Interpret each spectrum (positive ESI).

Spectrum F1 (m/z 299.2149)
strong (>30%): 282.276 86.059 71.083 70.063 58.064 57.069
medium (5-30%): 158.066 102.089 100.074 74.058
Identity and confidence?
Fragments with one fitting formula: 86.059 C4H8NO+, 70.063 C4H8N+, 58.064 C3H8N+, 57.069 C4H9+. Often a marker: 70.063 (proline immonium); isomers are possible. RT = 2.3 min

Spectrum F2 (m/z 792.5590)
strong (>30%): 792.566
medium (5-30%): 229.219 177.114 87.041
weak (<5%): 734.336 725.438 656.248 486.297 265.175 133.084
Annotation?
Tentative composition C38H82NO15+. This scan alone may not settle the call. RT = 2.3 min

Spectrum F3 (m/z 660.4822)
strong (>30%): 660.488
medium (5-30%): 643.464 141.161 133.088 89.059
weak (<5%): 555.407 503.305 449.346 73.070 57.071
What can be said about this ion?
Tentative composition C32H70NO12+. This scan alone may not settle the call. RT = 2.3 min.
Annotated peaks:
57.071 C4H9+
89.059 C4H9O2+
503.305 C22H47O12+
555.407 C28H59O10+
643.464 C32H67O12+ (NH3 lost)
660.488 precursor

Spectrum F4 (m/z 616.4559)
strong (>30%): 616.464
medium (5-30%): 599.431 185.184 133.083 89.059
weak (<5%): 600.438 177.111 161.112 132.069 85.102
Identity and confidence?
Ion formula C30H66NO11+; adduct and structure open. This scan alone may not settle the call. RT = 2.3 min

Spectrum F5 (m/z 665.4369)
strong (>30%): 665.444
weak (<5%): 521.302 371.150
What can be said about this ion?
Tentative composition C32H66NaO12+. This ion alone may not settle the call. RT = 2.3 min.
Annotated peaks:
371.150 C14H27O11+
665.444 precursor

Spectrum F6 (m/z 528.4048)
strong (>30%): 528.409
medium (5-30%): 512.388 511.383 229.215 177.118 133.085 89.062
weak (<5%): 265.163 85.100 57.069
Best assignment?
Tentatively CCCCCCCCCCOCCOCCOCCOCCOCCOCCOCCOCCO or a related isomer (C26H54O9, [M+NH4]+). This scan alone may not settle the call. RT = 2.3 min.
Chance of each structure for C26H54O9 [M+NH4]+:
60% CCCCCCCCCCOCCOCCOCCOCCOCCOCCOCCOCCO
40% other
Annotated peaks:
57.069 C4H9+
85.100 C6H13+
133.085 C6H13O3+
229.215 C14H29O2+
265.163 C12H25O6+
511.383 C26H55O9+ (NH3 lost)
528.409 precursor

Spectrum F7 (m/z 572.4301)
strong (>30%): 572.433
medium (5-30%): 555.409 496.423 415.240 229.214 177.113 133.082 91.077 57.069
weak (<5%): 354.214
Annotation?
Ion formula C28H62NO10+; adduct and structure open. This scan alone may not settle the call. RT = 2.3 min

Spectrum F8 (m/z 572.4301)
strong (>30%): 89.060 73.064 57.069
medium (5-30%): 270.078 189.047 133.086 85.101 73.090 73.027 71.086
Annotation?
Ion formula C28H62NO10+; adduct and structure open. This scan alone may not settle the call. RT = 2.4 min.
Annotated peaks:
57.069 C4H9+
71.086 C5H11+
73.027 C3H5O2+
73.064 C4H9O+
85.101 C6H13+
89.060 C4H9O2+
133.086 C6H13O3+

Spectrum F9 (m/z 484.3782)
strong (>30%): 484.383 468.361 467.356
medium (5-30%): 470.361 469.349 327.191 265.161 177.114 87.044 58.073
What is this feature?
Tentative composition C24H54NO8+. This scan alone may not settle the call. RT = 2.4 min

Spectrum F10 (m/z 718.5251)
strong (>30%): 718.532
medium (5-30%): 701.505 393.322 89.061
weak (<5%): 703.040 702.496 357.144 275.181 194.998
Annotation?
Tentative composition C35H76NO13+. This scan alone may not settle the call. RT = 2.4 min.
Annotated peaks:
89.061 C4H9O2+
275.181 C21H23+
393.322 C21H45O6+
701.505 C35H73O13+ (NH3 lost)
702.496 C34H72NO13+ (CH4 lost)
718.532 precursor

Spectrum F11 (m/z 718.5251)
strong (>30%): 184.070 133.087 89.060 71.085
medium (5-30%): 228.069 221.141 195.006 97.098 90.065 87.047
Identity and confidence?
Fragments with one fitting formula: 89.060 C4H9O2+, 71.085 C5H11+. Often a marker: 89.060 (polyethylene glycol unit); isomers are possible. RT = 2.4 min

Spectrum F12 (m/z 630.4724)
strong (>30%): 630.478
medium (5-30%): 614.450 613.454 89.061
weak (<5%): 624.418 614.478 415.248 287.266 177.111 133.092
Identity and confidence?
Ion formula C31H68NO11+; adduct and structure open. Class: Organooxygen compounds. This scan alone may not settle the call. RT = 2.4 min.
Annotated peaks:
89.061 C4H9O2+
177.111 C8H17O4+
613.454 C31H65O11+ (NH3 lost)
614.450 C30H64NO11+ (CH4 lost)
630.478 precursor

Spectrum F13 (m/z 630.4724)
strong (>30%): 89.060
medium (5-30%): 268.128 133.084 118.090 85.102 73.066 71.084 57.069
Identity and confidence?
Tentatively CCCCCCCCCCCOCCOCCOCCOCCOCCOCCOCCOCCOCCOCCO or a related isomer (C31H64O11, [M+NH4]+). Class: Organooxygen compounds. RT = 2.4 min.
Chance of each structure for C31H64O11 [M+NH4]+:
57% CCCCCCCCCCCOCCOCCOCCOCCOCCOCCOCCOCCOCCOCCO
43% other
Annotated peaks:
57.069 C4H9+
71.084 C5H11+
73.066 C4H9O+
85.102 C6H13+
89.060 C4H9O2+
133.084 C6H13O3+

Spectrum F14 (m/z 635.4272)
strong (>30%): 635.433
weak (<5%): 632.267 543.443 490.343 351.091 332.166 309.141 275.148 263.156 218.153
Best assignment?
Tentative composition C31H64NaO11+. This ion alone may not settle the call. RT = 2.4 min

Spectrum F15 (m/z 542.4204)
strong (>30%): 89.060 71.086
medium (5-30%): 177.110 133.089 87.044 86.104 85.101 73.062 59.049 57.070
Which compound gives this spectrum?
Tentatively CCCCCCCCCCCOCCOCCOCCOCCOCCOCCOCCOCCO or a related isomer (C27H56O9, [M+NH4]+). Class: Organooxygen compounds. RT = 2.5 min.
Chance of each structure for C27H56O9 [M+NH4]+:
58% CCCCCCCCCCCOCCOCCOCCOCCOCCOCCOCCOCCO
42% other
Annotated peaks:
57.070 C4H9+
59.049 C3H7O+
71.086 C5H11+
85.101 C6H13+
87.044 C4H7O2+
89.060 C4H9O2+
177.110 C8H17O4+

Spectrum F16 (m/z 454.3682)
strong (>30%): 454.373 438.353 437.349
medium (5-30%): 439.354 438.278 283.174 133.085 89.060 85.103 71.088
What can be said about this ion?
C23H52NO7+; most likely C23H48O7 as [M+NH4]+. No structure assigned. Class: Organooxygen compounds. This scan alone may not settle the call. RT = 2.5 min.
Chance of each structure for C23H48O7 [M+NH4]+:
17% CCCCCCCCCCCOCCOCCOCCOCCOCCOCCO
83% other
Annotated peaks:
89.060 C4H9O2+
133.085 C6H13O3+
283.174 C12H27O7+
437.349 C23H49O7+ (NH3 lost)
454.373 precursor

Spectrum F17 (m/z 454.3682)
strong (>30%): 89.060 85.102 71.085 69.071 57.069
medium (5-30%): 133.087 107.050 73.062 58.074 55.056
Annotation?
Tentatively CCCCCCCCCCCOCCOCCOCCOCCOCCOCCO or a related isomer (C23H48O7, [M+NH4]+). Class: Organooxygen compounds. RT = 2.5 min.
Chance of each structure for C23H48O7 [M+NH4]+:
52% CCCCCCCCCCCOCCOCCOCCOCCOCCOCCO
48% other
Annotated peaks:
57.069 C4H9+
69.071 C5H9+
71.085 C5H11+
85.102 C6H13+
89.060 C4H9O2+
107.050 C7H7O+
133.087 C6H13O3+

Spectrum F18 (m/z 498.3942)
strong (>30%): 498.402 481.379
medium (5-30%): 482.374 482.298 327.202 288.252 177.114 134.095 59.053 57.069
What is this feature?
Ion formula C25H56NO8+; adduct and structure open. This scan alone may not settle the call. RT = 2.5 min

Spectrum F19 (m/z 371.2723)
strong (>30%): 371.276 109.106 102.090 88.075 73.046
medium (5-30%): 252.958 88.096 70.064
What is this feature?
Fragments with one fitting formula: 88.075 C4H10NO+, 70.064 C4H8N+. Often a marker: 70.064 (proline immonium); isomers are possible. RT = 2.5 min

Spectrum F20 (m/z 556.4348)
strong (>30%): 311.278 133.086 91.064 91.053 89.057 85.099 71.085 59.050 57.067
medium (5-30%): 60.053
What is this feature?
Tentative composition C28H62NO9+. This scan alone may not settle the call. RT = 2.6 min

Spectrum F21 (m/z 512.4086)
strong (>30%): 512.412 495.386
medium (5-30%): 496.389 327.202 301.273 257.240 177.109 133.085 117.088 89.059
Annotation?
Tentatively Dodecylheptaglycol, CCCCCCCCCCCCOCCOCCOCCOCCOCCOCCOCCO or a related isomer (C26H54O8, [M+NH4]+). RT = 2.6 min.
Chance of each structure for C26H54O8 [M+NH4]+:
58% Dodecylheptaglycol, CCCCCCCCCCCCOCCOCCOCCOCCOCCOCCOCCO
42% other
Annotated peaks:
89.059 C4H9O2+
133.085 C6H13O3+
327.202 C14H31O8+
495.386 C26H55O8+ (NH3 lost)
512.412 precursor

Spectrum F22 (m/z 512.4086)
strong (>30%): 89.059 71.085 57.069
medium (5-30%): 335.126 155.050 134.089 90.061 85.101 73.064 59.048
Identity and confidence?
Tentatively Dodecylheptaglycol, CCCCCCCCCCCCOCCOCCOCCOCCOCCOCCOCCO or a related isomer (C26H54O8, [M+NH4]+). RT = 2.6 min.
Chance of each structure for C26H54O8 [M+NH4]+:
52% Dodecylheptaglycol, CCCCCCCCCCCCOCCOCCOCCOCCOCCOCCOCCO
48% other
Annotated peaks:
57.069 C4H9+
59.048 C3H7O+
71.085 C5H11+
73.064 C4H9O+
85.101 C6H13+
89.059 C4H9O2+

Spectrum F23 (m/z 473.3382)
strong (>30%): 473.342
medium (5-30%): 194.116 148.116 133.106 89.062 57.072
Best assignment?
Tentative composition C24H50NaO7+. This ion alone may not settle the call. RT = 2.6 min

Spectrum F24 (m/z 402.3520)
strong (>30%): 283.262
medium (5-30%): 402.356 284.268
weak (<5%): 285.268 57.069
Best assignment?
Tentatively 2-hexadecanoyloxyethyl-bis(2-hydroxyethyl)-methylazanium, CCCCCCCCCCCCCCCC(=O)OCC[N+](C)(CCO)CCO or a related isomer (C23H48NO4, [M]+). RT = 2.6 min.
Chance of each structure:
69% 2-hexadecanoyloxyethyl-bis(2-hydroxyethyl)-methylazanium, CCCCCCCCCCCCCCCC(=O)OCC[N+](C)(CCO)CCO as [M]+
3% 2-[2-[2-(methylamino)ethoxy]ethoxy]ethyl hexadecanoate, CCCCCCCCCCCCCCCC(=O)OCCOCCOCCNC as [M+H]+
28% other
Annotated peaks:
57.069 C4H9+
283.262 C18H35O2+
402.356 precursor

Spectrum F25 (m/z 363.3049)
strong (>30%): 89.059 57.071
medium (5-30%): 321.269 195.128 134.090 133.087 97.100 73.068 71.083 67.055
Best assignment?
Fragments with one fitting formula: 97.100 C7H13+, 89.059 C4H9O2+, 67.055 C5H7+, 57.071 C4H9+. Often a marker: 89.059 (polyethylene glycol unit); isomers are possible. RT = 2.7 min

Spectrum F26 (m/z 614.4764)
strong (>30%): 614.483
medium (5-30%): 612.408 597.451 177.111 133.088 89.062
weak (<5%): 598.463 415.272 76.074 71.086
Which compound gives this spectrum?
Tentative composition C31H68NO10+. Class: Organooxygen compounds. This scan alone may not settle the call. RT = 2.7 min.
Annotated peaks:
71.086 C5H11+
177.111 C8H17O4+
597.451 C31H65O10+ (NH3 lost)
614.483 precursor

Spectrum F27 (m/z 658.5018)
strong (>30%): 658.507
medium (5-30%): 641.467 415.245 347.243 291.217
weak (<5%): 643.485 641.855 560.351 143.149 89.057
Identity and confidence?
Tentative composition C33H72NO11+. This scan alone may not settle the call. RT = 2.7 min

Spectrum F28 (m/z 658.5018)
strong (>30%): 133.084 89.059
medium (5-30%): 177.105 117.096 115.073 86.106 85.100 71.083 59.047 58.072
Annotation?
Tentative composition C33H72NO11+. This scan alone may not settle the call. RT = 2.7 min

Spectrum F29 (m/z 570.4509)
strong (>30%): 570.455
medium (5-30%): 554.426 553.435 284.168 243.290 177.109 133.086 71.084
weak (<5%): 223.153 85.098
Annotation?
Tentative composition C29H64NO9+. This scan alone may not settle the call. RT = 2.7 min.
Annotated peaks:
71.084 C5H11+
133.086 C6H13O3+
223.153 C10H23O5+
284.168 C11H26NO7+
553.435 C29H61O9+ (NH3 lost)
554.426 C28H60NO9+ (CH4 lost)
570.455 precursor

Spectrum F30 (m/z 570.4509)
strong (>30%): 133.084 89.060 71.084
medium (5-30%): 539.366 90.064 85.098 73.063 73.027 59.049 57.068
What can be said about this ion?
C29H64NO9+; most likely C29H60O9 as [M+NH4]+. No structure assigned. RT = 2.7 min.
Chance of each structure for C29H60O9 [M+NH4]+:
20% CCCCCCCCCCCCCOCCOCCOCCOCCOCCOCCOCCOCCO
80% other
Annotated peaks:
57.068 C4H9+
59.049 C3H7O+
73.027 C3H5O2+
89.060 C4H9O2+

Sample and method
Sample origin: Antarctic bacteria
Acquired on: Agilent QTOF
Sample metadata: treatment: sodium nitroprusside (SNP); medium: GYA
Data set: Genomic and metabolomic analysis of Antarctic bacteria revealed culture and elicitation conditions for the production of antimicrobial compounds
